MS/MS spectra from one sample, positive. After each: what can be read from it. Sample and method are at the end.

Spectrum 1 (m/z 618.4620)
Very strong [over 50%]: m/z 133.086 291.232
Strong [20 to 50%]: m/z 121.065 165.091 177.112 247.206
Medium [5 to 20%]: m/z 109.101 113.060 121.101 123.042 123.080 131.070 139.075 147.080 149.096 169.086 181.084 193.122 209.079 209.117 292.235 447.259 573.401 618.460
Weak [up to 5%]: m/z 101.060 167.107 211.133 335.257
Low-mass fragments fit 149.096 C10H13O+, 133.086 C6H13O3+, 131.070 C6H11O3+, 121.101 C9H13+, 121.065 C8H9O+, 113.060 C6H9O2+, 109.101 C8H13+. No formula scored well. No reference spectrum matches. Retention 462 s.

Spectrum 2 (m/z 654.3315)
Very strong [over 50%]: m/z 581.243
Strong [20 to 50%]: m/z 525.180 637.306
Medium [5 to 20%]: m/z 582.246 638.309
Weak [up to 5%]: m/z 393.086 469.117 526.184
Ion formula probably C33H54NO8P2+. This spectrum alone may not be enough to confirm it. Estimated probability 0.67. Retention 498 s.
Peak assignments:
  m/z 525.180 C25H35O8P2+
  m/z 581.243 C29H43O8P2+ (loss of C4H11N)
  m/z 637.306 C33H51O8P2+ (loss of NH3)
Possible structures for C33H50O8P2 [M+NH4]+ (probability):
  CC(C)(C)c1ccc(OP2(=O)OCC3(CO2)COP(=O)(Oc2ccc(C(C)(C)C)cc2C(C)(C)C)OC3)c(C(C)(C)C)c1, p=0.34
  none of these, p=0.66

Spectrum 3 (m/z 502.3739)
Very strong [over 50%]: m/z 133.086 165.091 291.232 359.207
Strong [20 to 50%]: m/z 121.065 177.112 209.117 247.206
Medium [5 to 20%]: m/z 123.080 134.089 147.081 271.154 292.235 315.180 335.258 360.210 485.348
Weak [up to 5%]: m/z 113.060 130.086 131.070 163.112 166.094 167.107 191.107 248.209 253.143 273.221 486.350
[M+NH4]+ of C27H48O7; a weak lead is CCCCCCCCCc1ccc(OCCOCCOCCOCCOCCOCCO)cc1 or something close to it. Likely class: Benzene and substituted derivatives. Estimated probability 0.51. Retention 463 s.
Peak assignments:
  m/z 121.065 C8H9O+
  m/z 123.080 C8H11O+
  m/z 147.081 C10H11O+
  m/z 163.112 C11H15O+
  m/z 165.091 C10H13O2+
  m/z 209.117 C12H17O3+
  m/z 247.206 C17H27O+
  m/z 253.143 C14H21O4+
  m/z 271.154 C14H23O5+
  m/z 315.180 C16H27O6+
  m/z 359.207 C18H31O7+
  m/z 485.348 C27H49O7+ (loss of NH3)
Possible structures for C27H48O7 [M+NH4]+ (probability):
  CCCCCCCCCc1ccc(OCCOCCOCCOCCOCCOCCO)cc1, p=0.37
  CCCCCCC(C)(C)c1ccc(OCCOCCOCCOCCOCCOCCO)cc1, p=0.29
  CCC(C)CCC(CC)c1ccc(OCCOCCOCCOCCOCCOCCO)cc1, p=0.04
  none of these, p=0.30

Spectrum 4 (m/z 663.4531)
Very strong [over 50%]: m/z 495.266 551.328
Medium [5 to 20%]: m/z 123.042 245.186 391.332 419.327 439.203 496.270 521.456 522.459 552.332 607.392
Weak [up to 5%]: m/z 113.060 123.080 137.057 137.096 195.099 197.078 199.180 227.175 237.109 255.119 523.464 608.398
[M+H]+ of C42H63O4P, probably Tris(2,4-di-tert-butylphenyl)phosphate, CC(C)(C)c1ccc(OP(=O)(Oc2ccc(C(C)(C)C)cc2C(C)(C)C)Oc2ccc(C(C)(C)C)cc2C(C)(C)C)c(C(C)(C)C)c1. Estimated probability 0.74. Retention 502 s.
Peak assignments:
  m/z 123.080 C8H11O+
  m/z 391.332 C22H48O3P+
  m/z 419.327 C23H48O4P+
  m/z 439.203 C26H32O4P+
  m/z 495.266 C30H40O4P+
  m/z 551.328 C34H48O4P+
  m/z 607.392 C38H56O4P+ (loss of C4H8)
Possible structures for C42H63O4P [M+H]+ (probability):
  Tris(2,4-di-tert-butylphenyl)phosphate, CC(C)(C)c1ccc(OP(=O)(Oc2ccc(C(C)(C)C)cc2C(C)(C)C)Oc2ccc(C(C)(C)C)cc2C(C)(C)C)c(C(C)(C)C)c1, p=0.74
  tris(3,5-ditert-butylphenyl) phosphate, CC(C)(C)c1cc(OP(=O)(Oc2cc(C(C)(C)C)cc(C(C)(C)C)c2)Oc2cc(C(C)(C)C)cc(C(C)(C)C)c2)cc(C(C)(C)C)c1, p=0.04
  none of these, p=0.22

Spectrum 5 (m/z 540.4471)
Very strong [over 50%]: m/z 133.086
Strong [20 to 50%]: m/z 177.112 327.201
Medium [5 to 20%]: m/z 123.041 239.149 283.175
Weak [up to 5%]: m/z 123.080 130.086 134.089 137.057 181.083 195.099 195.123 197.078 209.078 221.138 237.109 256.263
[M+NH4]+ of C28H58O8; a weak lead is CCCCCCCCCCCCCCOCCOCCOCCOCCOCCOCCOCCO or something close to it. Estimated probability 0.50. Retention 495 s.
Peak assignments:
  m/z 123.080 C8H11O+
  m/z 239.149 C10H23O6+
  m/z 283.175 C12H27O7+
  m/z 327.201 C14H31O8+
Possible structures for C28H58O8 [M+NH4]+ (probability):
  CCCCCCCCCCCCCCOCCOCCOCCOCCOCCOCCOCCO, p=0.50
  CCCCCCCCCCCCC(C)OCCOCCOCCOCCOCCOCCOCCO (in silico), p=0.03
  none of these, p=0.47

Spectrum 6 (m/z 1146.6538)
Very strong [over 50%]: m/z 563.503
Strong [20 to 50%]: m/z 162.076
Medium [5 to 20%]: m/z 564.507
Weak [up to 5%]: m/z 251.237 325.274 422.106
The ion is C68H92NO14+. This ion alone may not settle the call. Much of the strong signal is not assigned to this ion. Retention 493 s.

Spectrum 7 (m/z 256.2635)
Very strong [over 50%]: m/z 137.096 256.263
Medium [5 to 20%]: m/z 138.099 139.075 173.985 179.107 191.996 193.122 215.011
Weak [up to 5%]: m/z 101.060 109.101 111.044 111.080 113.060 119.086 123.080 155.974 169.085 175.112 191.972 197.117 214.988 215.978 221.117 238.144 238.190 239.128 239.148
Ion formula probably C16H34NO+. This spectrum alone may not be enough to confirm it. Retention 488 s.

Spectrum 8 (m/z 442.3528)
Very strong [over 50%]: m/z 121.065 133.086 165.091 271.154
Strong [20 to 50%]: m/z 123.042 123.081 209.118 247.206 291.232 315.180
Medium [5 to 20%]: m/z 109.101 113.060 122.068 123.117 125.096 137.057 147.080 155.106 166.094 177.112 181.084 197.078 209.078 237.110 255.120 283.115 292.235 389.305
C25H48NO5+; most likely C25H44O5 as [M+NH4]+. No structure assigned. Estimated probability 0.77. Retention 464 s.
Peak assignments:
  m/z 109.101 C8H13+
  m/z 113.060 C6H9O2+
  m/z 121.065 C8H9O+
  m/z 123.081 C8H11O+
  m/z 123.117 C9H15+
  m/z 125.096 C8H13O+
  m/z 147.080 C10H11O+
  m/z 155.106 C9H15O2+
  m/z 165.091 C10H13O2+
  m/z 209.118 C12H17O3+
  m/z 271.154 C14H23O5+
  m/z 389.305 C25H41O3+ (loss of 2 H2O + NH3)

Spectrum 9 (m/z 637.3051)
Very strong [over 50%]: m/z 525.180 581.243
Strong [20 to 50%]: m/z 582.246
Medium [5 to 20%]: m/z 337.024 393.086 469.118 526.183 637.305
Ion formula probably C33H51O8P2+. Estimated probability 0.58. Retention 498 s.
Peak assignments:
  m/z 337.024 C11H15O8P2+
  m/z 393.086 C15H23O8P2+
  m/z 469.118 C21H27O8P2+
  m/z 525.180 C25H35O8P2+
  m/z 581.243 C29H43O8P2+ (loss of C4H8)
  m/z 637.305 C33H51O8P2+ (precursor)
Possible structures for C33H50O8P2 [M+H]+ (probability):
  CC(C)(C)c1ccc(OP2(=O)OCC3(CO2)COP(=O)(Oc2ccc(C(C)(C)C)cc2C(C)(C)C)OC3)c(C(C)(C)C)c1, p=0.47
  none of these, p=0.53

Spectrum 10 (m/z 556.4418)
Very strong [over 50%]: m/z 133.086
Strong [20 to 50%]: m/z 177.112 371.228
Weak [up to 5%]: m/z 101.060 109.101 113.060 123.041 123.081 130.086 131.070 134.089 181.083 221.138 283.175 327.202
[M+NH4]+ of C28H58O9; a weak lead is Octaethylene glycol monododecyl ether, CCCCCCCCCCCCOCCOCCOCCOCCOCCOCCOCCOCCO or something close to it. Likely class: Organooxygen compounds. Estimated probability 0.67. Retention 466 s.
Peak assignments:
  m/z 123.081 C8H11O+
  m/z 133.086 C6H13O3+
  m/z 177.112 C8H17O4+
  m/z 221.138 C10H21O5+
  m/z 283.175 C12H27O7+
  m/z 327.202 C14H31O8+
  m/z 371.228 C16H35O9+
Possible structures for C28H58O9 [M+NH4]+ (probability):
  Octaethylene glycol monododecyl ether, CCCCCCCCCCCCOCCOCCOCCOCCOCCOCCOCCOCCO, p=0.67
  none of these, p=0.33

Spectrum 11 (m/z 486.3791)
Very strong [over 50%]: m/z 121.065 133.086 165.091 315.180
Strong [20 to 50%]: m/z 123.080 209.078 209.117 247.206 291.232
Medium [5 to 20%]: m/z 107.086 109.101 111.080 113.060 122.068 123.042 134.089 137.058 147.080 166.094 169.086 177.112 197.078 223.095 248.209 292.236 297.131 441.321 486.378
Ion formula probably C27H52NO6+. Estimated probability 0.51. Retention 463 s.
Peak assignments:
  m/z 107.086 C8H11+
  m/z 109.101 C8H13+
  m/z 111.080 C7H11O+
  m/z 113.060 C6H9O2+
  m/z 121.065 C8H9O+
  m/z 123.080 C8H11O+
  m/z 147.080 C10H11O+
  m/z 165.091 C10H13O2+
  m/z 169.086 C9H13O3+
  m/z 209.117 C12H17O3+
  m/z 247.206 C17H27O+
  m/z 315.180 C16H27O6+
  m/z 441.321 C25H45O6+ (loss of C2H7N)
  m/z 486.378 C27H52NO6+ (precursor)

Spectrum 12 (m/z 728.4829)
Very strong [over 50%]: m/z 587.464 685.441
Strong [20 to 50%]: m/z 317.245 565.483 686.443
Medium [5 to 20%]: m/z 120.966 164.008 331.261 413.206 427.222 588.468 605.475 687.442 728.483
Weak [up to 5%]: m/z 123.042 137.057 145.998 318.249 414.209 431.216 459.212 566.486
A weak lead: PE 32:1;O, C37H72NO9P, [M+Na]+. Estimated probability 0.76. Retention 496 s.
Peak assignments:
  m/z 164.008 C2H8NNaO4P+
  m/z 317.245 C19H34NaO2+
  m/z 331.261 C20H36NaO2+
  m/z 413.206 C19H35NaO6P+
  m/z 427.222 C20H37NaO6P+
  m/z 587.464 C35H64NaO5+
  m/z 605.475 C35H66NaO6+
  m/z 685.441 C35H67NaO9P+ (loss of C2H5N)
  m/z 728.483 C37H72NNaO9P+ (precursor)

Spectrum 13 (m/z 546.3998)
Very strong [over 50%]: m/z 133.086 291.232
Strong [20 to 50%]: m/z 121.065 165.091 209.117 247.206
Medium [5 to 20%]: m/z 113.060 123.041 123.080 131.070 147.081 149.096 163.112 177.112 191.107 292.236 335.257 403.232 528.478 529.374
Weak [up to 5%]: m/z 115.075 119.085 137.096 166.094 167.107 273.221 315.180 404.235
[M+NH4]+ of C29H52O8; a weak lead is CCCCCCCCCc1ccc(OCCOCCOCCOCCOCCOCCOCCO)cc1 or something close to it. Estimated probability 0.51. Retention 466 s.
Peak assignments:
  m/z 113.060 C6H9O2+
  m/z 119.085 C9H11+
  m/z 121.065 C8H9O+
  m/z 123.080 C8H11O+
  m/z 131.070 C6H11O3+
  m/z 147.081 C10H11O+
  m/z 149.096 C10H13O+
  m/z 163.112 C11H15O+
  m/z 165.091 C10H13O2+
  m/z 167.107 C10H15O2+
  m/z 191.107 C12H15O2+
  m/z 209.117 C12H17O3+
  m/z 247.206 C17H27O+
  m/z 273.221 C19H29O+
  m/z 291.232 C19H31O2+
  m/z 315.180 C16H27O6+
  m/z 403.232 C20H35O8+
  m/z 529.374 C29H53O8+ (loss of NH3)
Possible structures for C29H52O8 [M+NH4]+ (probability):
  CCCCCCCCCc1ccc(OCCOCCOCCOCCOCCOCCOCCO)cc1, p=0.21
  CCCCCCC(C)(C)c1ccc(OCCOCCOCCOCCOCCOCCOCCO)cc1, p=0.17
  none of these, p=0.62

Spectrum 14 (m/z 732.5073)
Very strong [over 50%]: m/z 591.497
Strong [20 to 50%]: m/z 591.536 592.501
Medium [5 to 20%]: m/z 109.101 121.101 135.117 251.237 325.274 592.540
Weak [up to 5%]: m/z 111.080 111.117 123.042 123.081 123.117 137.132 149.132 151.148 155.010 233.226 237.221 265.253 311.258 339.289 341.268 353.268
Low-mass fragments fit 135.117 C10H15+, 121.101 C9H13+, 109.101 C8H13+. No formula scored well. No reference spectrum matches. Retention 494 s.

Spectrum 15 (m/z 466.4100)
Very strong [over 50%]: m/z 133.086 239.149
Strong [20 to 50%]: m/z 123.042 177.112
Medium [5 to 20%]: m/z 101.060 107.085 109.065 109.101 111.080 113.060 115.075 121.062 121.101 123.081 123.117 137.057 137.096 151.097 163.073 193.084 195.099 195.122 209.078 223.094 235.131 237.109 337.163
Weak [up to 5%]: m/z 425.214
Ion formula probably C25H56NO6+. Estimated probability 0.57. Retention 485 s.
Peak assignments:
  m/z 101.060 C5H9O2+
  m/z 107.085 C8H11+
  m/z 109.065 C7H9O+
  m/z 109.101 C8H13+
  m/z 111.080 C7H11O+
  m/z 113.060 C6H9O2+
  m/z 115.075 C6H11O2+
  m/z 121.101 C9H13+
  m/z 123.081 C8H11O+
  m/z 123.117 C9H15+
  m/z 137.096 C9H13O+
  m/z 151.097 C6H15O4+
  m/z 195.122 C8H19O5+
  m/z 239.149 C10H23O6+
Possible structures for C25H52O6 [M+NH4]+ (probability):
  CCCCCCCCCCCCCCCOCCOCCOCCOCCOCCO, p=0.22
  CCCCCCCCCCCCCC(C)OCCOCCOCCOCCOCCO (in silico), p=0.03
  none of these, p=0.75

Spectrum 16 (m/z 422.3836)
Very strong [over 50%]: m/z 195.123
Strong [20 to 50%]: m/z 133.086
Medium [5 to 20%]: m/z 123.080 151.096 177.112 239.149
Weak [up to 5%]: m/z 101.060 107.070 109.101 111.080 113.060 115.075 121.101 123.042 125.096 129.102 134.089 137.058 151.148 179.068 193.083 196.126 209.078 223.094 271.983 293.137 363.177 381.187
C23H52NO5+; most likely C23H48O5 as [M+NH4]+. No structure assigned. Estimated probability 0.83. Retention 484 s.
Peak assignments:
  m/z 123.080 C8H11O+
  m/z 151.096 C6H15O4+
  m/z 195.123 C8H19O5+
Possible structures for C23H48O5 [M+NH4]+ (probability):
  2-[2-[2-(2-pentadecoxyethoxy)ethoxy]ethoxy]ethanol, CCCCCCCCCCCCCCCOCCOCCOCCOCCO, p=0.48
  none of these, p=0.52

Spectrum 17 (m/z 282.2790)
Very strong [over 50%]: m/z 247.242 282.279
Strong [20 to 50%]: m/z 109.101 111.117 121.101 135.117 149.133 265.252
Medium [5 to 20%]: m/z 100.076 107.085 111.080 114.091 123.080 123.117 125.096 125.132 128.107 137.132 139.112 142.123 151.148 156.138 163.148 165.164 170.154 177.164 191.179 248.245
A weak lead: FA 18:1 amide, C18H35NO, [M+H]+. Estimated probability 0.52. Retention 499 s.
Peak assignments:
  m/z 100.076 C5H10NO+
  m/z 107.085 C8H11+
  m/z 109.101 C8H13+
  m/z 111.080 C7H11O+
  m/z 111.117 C8H15+
  m/z 114.091 C6H12NO+
  m/z 121.101 C9H13+
  m/z 123.080 C8H11O+
  m/z 123.117 C9H15+
  m/z 125.096 C8H13O+
  m/z 125.132 C9H17+
  m/z 128.107 C7H14NO+
  m/z 135.117 C10H15+
  m/z 137.132 C10H17+
  m/z 139.112 C9H15O+
  m/z 142.123 C8H16NO+
  m/z 149.133 C11H17+
  m/z 151.148 C11H19+
  m/z 156.138 C9H18NO+
  m/z 165.164 C12H21+
  m/z 170.154 C10H20NO+
  m/z 247.242 C18H31+ (loss of H2O + NH3)
  m/z 265.252 C18H33O+ (loss of NH3)
  m/z 282.279 C18H36NO+ (precursor)

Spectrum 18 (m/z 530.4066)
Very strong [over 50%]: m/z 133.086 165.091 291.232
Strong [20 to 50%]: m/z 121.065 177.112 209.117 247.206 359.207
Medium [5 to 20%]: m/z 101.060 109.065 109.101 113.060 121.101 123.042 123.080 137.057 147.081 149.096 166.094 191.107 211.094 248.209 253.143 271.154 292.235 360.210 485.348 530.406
Mass differences fit C2H7N to 485.348. Low-mass fragments fit 149.096 C10H13O+, 133.086 C6H13O3+, 121.101 C9H13+, 121.065 C8H9O+, 113.060 C6H9O2+, 109.101 C8H13+, 109.065 C7H9O+. Candidate ion formulas, none certain: C29H56NO7+ 0.18. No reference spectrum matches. Retention 463 s.

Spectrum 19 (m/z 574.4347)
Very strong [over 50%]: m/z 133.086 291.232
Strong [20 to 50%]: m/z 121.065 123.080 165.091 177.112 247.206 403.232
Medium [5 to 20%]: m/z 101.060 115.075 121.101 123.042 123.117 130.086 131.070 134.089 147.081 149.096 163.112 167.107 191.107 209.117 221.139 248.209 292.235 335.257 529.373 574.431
Ion formula probably C31H60NO8+. This spectrum alone may not be enough to confirm it. Estimated probability 0.62. Retention 463 s.
Peak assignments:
  m/z 101.060 C5H9O2+
  m/z 115.075 C6H11O2+
  m/z 121.065 C8H9O+
  m/z 121.101 C9H13+
  m/z 123.080 C8H11O+
  m/z 123.117 C9H15+
  m/z 131.070 C6H11O3+
  m/z 147.081 C10H11O+
  m/z 149.096 C10H13O+
  m/z 163.112 C11H15O+
  m/z 165.091 C10H13O2+
  m/z 167.107 C10H15O2+
  m/z 191.107 C12H15O2+
  m/z 209.117 C12H17O3+
  m/z 247.206 C17H27O+
  m/z 291.232 C19H31O2+
  m/z 403.232 C20H35O8+
  m/z 529.373 C29H53O8+ (loss of C2H7N)
  m/z 574.431 C31H60NO8+ (precursor)

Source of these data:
Sample origin: Streptomyces sp.
Acquired on: Q Exactive
This injection: material: culture extract; extract: methanol; time: 14 days; method: C18 reversed phase, positive mode DDA, Q Exactive; medium: ISP-2 agar
Project: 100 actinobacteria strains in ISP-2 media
